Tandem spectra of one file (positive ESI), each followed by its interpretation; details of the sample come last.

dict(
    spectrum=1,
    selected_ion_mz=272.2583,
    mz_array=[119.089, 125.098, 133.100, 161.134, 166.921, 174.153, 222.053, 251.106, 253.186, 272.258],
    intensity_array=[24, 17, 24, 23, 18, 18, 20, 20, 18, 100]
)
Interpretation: Tentative composition C16H34NO2+. Much of the strong signal is not assigned to this ion. RT 5.0 min.

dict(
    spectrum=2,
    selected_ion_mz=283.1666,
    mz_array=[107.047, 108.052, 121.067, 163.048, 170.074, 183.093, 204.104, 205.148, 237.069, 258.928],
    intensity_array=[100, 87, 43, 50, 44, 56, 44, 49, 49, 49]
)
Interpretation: Tentative composition C19H23O2+. A better scan would help confirm this. Much of the strong signal is not assigned to this ion. RT 4.5 min.

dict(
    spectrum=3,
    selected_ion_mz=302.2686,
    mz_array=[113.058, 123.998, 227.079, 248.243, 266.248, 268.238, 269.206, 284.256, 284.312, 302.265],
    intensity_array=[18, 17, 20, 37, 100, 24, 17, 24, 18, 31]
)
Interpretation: Tentative composition C17H36NO3+. Much of the strong signal is not assigned to this ion. RT 4.7 min.

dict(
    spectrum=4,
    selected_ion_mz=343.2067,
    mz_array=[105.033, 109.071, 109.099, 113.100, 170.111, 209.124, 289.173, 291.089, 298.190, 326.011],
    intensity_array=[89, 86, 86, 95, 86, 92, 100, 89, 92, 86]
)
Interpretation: Mass differences fit 3 H2O to 289.173. RT 4.5 min.

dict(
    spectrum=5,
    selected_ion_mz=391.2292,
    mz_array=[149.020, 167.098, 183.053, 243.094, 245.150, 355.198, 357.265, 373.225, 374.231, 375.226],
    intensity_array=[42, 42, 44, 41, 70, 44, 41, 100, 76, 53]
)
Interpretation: Tentative composition C20H33F2O5+. A better scan would help confirm this. Much of the strong signal is not assigned to this ion. RT 4.0 min.

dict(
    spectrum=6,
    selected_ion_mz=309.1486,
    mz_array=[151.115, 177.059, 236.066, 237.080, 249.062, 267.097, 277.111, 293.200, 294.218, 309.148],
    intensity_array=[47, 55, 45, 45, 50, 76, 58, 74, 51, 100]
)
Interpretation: Tentative composition C20H21O3+. A better scan would help confirm this. Much of the strong signal is not assigned to this ion. RT 5.0 min.

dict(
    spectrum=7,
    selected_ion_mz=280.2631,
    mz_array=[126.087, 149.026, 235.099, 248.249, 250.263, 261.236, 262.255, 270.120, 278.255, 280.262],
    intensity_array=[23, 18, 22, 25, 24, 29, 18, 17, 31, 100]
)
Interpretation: Tentative composition C18H34NO+. A better scan would help confirm this. Much of the strong signal is not assigned to this ion. RT 5.0 min.

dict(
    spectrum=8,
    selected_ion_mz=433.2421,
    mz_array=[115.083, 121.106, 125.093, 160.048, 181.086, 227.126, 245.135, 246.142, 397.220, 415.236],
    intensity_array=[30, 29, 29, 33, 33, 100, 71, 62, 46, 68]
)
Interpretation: Tentative composition C21H37O9+. A better scan would help confirm this. Much of the strong signal is not assigned to this ion. RT 4.4 min.

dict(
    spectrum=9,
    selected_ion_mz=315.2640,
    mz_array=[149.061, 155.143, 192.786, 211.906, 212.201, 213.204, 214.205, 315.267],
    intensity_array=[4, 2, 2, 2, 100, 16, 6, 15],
    assignment=["", "", "", "", "C13H26NO+", "", "", "precursor"]
)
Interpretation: [M+H]+ of C17H34N2O3; best candidate, uncertain: 2-[3-(decanoylamino)propyl-dimethylazaniumyl]acetate, CCCCCCCCCC(=O)NCCC[N+](C)(C)CC(=O)[O-]. (p = 0.51). RT 4.1 min.
Chance of each structure for C17H34N2O3 [M+H]+: 2-[3-(decanoylamino)propyl-dimethylazaniumyl]acetate, CCCCCCCCCC(=O)NCCC[N+](C)(C)CC(=O)[O-]: 51%; other: 49%

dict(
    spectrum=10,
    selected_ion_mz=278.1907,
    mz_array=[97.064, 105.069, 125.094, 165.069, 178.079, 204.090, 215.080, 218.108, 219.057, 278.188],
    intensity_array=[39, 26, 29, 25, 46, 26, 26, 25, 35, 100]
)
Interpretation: The ion is C20H24N+. RT 4.4 min.

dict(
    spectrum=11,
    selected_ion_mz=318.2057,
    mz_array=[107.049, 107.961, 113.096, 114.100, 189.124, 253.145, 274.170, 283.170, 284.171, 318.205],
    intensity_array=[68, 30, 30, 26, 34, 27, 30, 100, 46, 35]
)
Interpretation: Tentative composition C19H28NO3+. RT 4.5 min.

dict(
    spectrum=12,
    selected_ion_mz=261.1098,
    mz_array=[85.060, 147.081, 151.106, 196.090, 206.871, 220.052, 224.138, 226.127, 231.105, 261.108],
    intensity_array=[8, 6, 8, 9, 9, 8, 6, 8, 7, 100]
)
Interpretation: Tentative composition C13H18NaO4+. A better scan would help confirm this. RT 4.1 min.

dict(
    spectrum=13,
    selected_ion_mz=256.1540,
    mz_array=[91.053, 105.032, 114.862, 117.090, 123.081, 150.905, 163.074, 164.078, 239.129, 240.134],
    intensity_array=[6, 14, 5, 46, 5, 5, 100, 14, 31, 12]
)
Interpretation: The ion is C13H22NO4+. A better scan would help confirm this. Much of the strong signal is not assigned to this ion. RT 4.2 min.

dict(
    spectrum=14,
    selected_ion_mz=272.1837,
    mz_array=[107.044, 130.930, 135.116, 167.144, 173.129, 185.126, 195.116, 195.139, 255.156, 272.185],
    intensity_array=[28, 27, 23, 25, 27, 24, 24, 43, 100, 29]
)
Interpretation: Tentative composition C14H26NO4+. A better scan would help confirm this. RT 4.6 min.

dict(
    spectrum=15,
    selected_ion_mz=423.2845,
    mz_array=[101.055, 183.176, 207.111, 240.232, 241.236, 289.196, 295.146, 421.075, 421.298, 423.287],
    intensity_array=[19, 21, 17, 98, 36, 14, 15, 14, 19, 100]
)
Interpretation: Tentative composition C20H43N2O5S+. A better scan would help confirm this. RT 4.7 min.

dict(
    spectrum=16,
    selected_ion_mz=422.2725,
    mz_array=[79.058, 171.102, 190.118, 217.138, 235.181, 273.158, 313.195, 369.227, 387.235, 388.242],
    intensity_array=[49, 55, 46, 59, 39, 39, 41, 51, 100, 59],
    assignment=["", "C9H15O3+", "", "", "", "", "C18H27F2O2+", "", "C21H33F2O4+", ""]
)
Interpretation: Tentative composition C21H38F2NO5+. A better scan would help confirm this. (p = 0.72). RT 4.3 min.

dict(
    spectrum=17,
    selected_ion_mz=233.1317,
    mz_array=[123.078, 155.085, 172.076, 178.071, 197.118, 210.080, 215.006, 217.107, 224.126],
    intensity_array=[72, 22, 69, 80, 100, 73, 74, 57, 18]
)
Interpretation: Tentative composition C18H17+. A better scan would help confirm this. Much of the strong signal is not assigned to this ion. RT 4.2 min.

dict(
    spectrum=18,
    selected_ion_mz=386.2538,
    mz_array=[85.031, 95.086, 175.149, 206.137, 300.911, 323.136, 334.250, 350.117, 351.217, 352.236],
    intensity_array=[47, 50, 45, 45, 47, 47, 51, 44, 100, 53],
    assignment=["", "C7H11+", "C13H19+", "C9H20NO4+", "", "", "", "", "C20H31O5+", ""]
)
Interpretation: Tentative composition C20H36NO6+. (p = 0.85). RT 4.1 min.

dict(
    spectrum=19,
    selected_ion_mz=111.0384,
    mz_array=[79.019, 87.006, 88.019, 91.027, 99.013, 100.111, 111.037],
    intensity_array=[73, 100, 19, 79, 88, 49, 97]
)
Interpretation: Unassigned. RT 4.9 min.

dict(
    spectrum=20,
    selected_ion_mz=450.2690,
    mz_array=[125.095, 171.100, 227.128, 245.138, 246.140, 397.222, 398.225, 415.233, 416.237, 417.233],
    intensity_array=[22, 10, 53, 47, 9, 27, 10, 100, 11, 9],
    assignment=["C8H13O+", "C9H15O3+", "C12H19O4+", "C12H21O5+", "", "C21H33O7+", "", "C21H35O8+", "", ""]
)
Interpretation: Tentative composition C21H40NO9+. RT 4.5 min.

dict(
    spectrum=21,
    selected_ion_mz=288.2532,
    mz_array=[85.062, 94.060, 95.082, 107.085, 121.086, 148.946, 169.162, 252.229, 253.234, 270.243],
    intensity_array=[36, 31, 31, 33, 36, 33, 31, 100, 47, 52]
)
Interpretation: Tentative composition C16H34NO3+. Much of the strong signal is not assigned to this ion. RT 4.4 min.

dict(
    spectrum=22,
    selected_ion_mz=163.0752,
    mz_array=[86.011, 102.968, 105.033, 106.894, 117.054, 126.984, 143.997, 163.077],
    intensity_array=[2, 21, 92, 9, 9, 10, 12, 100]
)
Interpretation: Tentative formulas, best first: C10H11O2+ (score 0.51, explains 34%). RT 4.1 min.

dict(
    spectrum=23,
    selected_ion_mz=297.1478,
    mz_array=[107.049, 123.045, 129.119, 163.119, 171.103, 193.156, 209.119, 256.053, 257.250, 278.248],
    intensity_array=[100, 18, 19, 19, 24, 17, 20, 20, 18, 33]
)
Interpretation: The ion is C19H21O3+. A better scan would help confirm this. Much of the strong signal is not assigned to this ion. RT 4.6 min.

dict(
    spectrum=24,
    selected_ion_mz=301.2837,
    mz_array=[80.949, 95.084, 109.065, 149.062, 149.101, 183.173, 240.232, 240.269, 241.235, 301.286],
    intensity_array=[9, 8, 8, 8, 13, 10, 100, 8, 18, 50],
    assignment=["", "C7H11+", "C7H9O+", "", "", "C12H23O+", "C15H30NO+", "C16H34N+", "", "precursor"]
)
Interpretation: Tentative composition C17H37N2O2+. (p = 0.57). RT 4.8 min.
Chance of each structure: lauramidopropyl dimethylamine oxide, CCCCCCCCCCCC(=O)NCCC[N+](C)(C)[O-] as [M+H]+: 38%; 3-(dodecanoylamino)propyl-hydroxy-dimethylazanium, CCCCCCCCCCCC(=O)NCCC[N+](C)(C)O as [M]+: 3%; other: 59%

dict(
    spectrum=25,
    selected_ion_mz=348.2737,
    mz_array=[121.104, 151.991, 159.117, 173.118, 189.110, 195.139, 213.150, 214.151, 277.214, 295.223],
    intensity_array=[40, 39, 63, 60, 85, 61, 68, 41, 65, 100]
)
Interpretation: Tentative composition C18H38NO5+. A better scan would help confirm this. Much of the strong signal is not assigned to this ion. RT 4.3 min.

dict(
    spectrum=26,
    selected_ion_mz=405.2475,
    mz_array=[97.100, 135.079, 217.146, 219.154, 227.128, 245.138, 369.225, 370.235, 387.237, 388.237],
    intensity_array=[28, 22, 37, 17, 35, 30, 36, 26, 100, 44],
    assignment=["C7H13+", "C9H11O+", "", "", "", "C12H21O5+", "C21H31F2O3+", "", "C21H33F2O4+", ""]
)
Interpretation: Tentative composition C21H35F2O5+. A better scan would help confirm this. (p = 0.70). RT 4.3 min.
Chance of each structure for C21H34F2O5 [M+H]+: cobiprostone, CCC(C)CC(F)(F)C1(O)CCC2C(CC(=O)C2CCCCCCC(=O)O)O1: 31%; other: 69%

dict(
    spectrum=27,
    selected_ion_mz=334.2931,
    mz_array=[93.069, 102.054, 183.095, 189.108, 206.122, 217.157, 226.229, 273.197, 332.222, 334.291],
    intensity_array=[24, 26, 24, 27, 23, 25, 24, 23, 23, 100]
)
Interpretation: Small ions: 102.054 C4H8NO2+. RT 5.0 min.

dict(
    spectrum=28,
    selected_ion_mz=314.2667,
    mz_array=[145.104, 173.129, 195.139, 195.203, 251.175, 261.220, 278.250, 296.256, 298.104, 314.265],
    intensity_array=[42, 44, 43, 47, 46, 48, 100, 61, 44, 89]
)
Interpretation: Mass differences fit H2O to 296.256. Tentative formulas, best first: C18H36NO3+ (score 0.64, explains 33%). If right, neutral C18H35NO3, [M+H]+. If C18H36NO3+: fragment formulas: 296.256 C18H34NO2+, 278.250 C18H32NO+, 261.220 C18H29O+. RT 4.6 min.

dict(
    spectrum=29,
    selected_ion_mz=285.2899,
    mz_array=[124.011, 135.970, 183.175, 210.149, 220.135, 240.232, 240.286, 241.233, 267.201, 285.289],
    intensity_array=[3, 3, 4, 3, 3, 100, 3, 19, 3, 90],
    assignment=["", "", "C12H23O+", "", "", "C15H30NO+", "", "", "", "precursor"]
)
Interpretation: Tentatively N-[3-(Dimethylamino)propyl]dodecanamide, CCCCCCCCCCCC(=O)NCCCN(C)C or a related isomer (C17H36N2O, [M+H]+). (p = 0.57). RT 4.8 min.
Chance of each structure for C17H36N2O [M+H]+: N-[3-(Dimethylamino)propyl]dodecanamide, CCCCCCCCCCCC(=O)NCCCN(C)C: 21%; N-[2-(dimethylamino)ethyl]tridecanamide, CCCCCCCCCCCCC(=O)NCCN(C)C: 5%; other: 74%

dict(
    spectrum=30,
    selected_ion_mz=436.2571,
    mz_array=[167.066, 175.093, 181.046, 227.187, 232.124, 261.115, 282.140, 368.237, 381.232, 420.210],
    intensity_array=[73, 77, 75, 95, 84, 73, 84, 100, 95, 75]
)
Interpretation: The ion is C20H38NO9+. A better scan would help confirm this. Much of the strong signal is not assigned to this ion. RT 4.2 min.

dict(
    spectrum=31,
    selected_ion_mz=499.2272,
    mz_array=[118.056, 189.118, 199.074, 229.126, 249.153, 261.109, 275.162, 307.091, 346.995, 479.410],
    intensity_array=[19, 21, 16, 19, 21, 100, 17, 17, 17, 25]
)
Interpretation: The ion is C26H36NaO8+. This ion alone may not settle the call. Much of the strong signal is not assigned to this ion. RT 4.2 min.

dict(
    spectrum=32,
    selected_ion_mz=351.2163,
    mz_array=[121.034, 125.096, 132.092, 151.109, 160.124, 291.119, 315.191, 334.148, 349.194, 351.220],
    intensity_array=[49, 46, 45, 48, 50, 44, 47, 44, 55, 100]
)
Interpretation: Tentative composition C20H31O5+. The call may need more than this one scan. Much of the strong signal is not assigned to this ion. RT 4.2 min.

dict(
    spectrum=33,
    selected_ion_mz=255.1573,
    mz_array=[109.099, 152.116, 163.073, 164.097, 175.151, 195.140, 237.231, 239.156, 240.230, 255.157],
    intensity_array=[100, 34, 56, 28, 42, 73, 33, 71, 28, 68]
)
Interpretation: Tentative composition C12H24NaO4+. A better scan would help confirm this. Much of the strong signal is not assigned to this ion. RT 4.6 min.

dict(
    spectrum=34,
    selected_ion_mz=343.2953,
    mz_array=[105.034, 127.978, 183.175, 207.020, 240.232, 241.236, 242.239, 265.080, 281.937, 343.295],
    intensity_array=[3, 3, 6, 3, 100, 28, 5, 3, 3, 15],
    assignment=["", "", "C12H23O+", "", "C15H30NO+", "", "", "", "", "precursor"]
)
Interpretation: The ion is C19H39N2O3+. A better scan would help confirm this. (p = 0.98). RT 4.7 min.

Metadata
Sample origin: Homo sapiens
Acquired on: maXis
This injection: clinical group: healthy; method: C18 positive ESI, maXis Q-TOF; time: week 9; material: skin swab, Foot; treatment: personal products resumed
Study: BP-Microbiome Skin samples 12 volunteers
